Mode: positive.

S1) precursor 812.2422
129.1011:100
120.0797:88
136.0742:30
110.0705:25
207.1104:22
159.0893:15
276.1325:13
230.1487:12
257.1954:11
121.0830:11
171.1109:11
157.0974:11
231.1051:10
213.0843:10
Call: Unassigned. Retention time: 6.5 min.

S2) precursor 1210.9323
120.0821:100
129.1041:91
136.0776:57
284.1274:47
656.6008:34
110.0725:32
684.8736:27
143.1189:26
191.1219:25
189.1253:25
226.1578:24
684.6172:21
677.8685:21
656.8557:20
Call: No annotation. Retention time: 6.5 min.

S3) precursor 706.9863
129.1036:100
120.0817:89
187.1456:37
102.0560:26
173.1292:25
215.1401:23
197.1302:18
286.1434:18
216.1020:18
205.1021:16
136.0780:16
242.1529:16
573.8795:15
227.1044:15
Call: Unassigned. Retention time: 6.5 min.

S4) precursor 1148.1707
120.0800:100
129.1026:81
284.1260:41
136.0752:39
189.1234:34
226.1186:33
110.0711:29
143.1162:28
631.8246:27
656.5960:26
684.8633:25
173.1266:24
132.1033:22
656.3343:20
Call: Unassigned. Retention time: 6.5 min.

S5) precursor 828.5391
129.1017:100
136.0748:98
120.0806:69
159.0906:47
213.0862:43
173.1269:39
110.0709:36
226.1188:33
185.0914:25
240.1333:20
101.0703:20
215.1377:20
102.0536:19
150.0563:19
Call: Fragments with one fitting formula: 102.0536 C4H8NO2+, 101.0703 C4H9N2O+. Retention time: 6.4 min.

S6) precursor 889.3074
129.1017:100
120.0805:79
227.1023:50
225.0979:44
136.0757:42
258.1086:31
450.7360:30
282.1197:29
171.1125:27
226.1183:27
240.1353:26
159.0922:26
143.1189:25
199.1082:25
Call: Unknown. Retention time: 6.5 min.

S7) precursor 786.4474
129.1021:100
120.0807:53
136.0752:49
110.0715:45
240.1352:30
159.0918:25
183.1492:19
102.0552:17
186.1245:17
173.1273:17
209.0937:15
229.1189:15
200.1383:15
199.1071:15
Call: Fragments with one fitting formula: 102.0552 C4H8NO2+. Retention time: 6.5 min.

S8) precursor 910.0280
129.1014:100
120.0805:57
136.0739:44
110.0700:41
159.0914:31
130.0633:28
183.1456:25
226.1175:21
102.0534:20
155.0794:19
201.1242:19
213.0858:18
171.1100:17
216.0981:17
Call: Fragments with one fitting formula: 102.0534 C4H8NO2+. Retention time: 6.5 min.

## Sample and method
Organism: Homo sapiens
MS platform: maXis
Study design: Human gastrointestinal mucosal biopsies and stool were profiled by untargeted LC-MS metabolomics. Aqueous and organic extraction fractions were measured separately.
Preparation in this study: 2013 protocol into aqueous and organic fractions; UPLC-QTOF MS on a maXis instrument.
Method: aqueous extract, maXis
Material: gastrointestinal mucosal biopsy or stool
Title: Human dataset
